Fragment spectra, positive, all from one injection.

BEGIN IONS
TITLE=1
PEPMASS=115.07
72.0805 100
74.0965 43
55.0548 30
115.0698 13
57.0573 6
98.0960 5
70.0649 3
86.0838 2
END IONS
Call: Not annotated. RT 1318 s.

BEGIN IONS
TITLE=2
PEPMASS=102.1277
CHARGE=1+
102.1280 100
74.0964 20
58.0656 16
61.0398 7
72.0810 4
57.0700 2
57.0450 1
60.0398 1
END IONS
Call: Small ions: 74.0964 C4H12N+, 72.0810 C4H10N+, 58.0656 C3H8N+, 57.0700 C4H9+. RT 1322 s.

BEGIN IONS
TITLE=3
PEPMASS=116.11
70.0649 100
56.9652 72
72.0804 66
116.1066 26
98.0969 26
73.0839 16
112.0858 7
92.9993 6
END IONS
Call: No confident match or formula. RT 1315 s.

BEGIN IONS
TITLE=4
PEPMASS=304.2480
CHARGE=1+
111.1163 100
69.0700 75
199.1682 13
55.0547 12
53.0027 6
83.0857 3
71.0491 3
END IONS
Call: Small ions: 69.0700 C5H9+, 55.0547 C4H7+. RT 1321 s.

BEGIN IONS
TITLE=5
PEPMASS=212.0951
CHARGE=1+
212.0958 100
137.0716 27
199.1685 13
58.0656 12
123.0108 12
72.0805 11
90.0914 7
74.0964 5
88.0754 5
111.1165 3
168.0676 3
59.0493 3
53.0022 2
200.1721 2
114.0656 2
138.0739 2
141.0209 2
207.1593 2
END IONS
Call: Small ions: 90.0914 C4H12NO+, 88.0754 C4H10NO+, 74.0964 C4H12N+, 72.0805 C4H10N+, 59.0493 C3H7O+, 58.0656 C3H8N+. RT 1316 s.

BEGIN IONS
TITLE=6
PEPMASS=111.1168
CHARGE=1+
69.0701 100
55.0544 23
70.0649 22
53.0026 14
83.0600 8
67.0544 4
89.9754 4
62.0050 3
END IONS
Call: Small ions: 69.0701 C5H9+, 55.0544 C4H7+. RT 1317 s.

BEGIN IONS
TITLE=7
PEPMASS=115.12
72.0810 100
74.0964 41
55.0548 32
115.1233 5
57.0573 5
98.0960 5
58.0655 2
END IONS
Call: No annotation. RT 1318 s.

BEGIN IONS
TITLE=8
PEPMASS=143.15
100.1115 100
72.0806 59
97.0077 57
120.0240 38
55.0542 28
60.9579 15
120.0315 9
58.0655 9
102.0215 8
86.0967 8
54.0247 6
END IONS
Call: Possibly a dimer of the ion at 72.0806. RT 1320 s.

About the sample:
Organism: Homo sapiens
Mass spectrometer: Q Exactive
Run details: clinical group: resistant hypertension patients; method: pHILIC, Q Exactive, positive mode MS/MS; smoking: NonSmoker; extract: chloroform/methanol/water (1:3:1); material: urine
Study: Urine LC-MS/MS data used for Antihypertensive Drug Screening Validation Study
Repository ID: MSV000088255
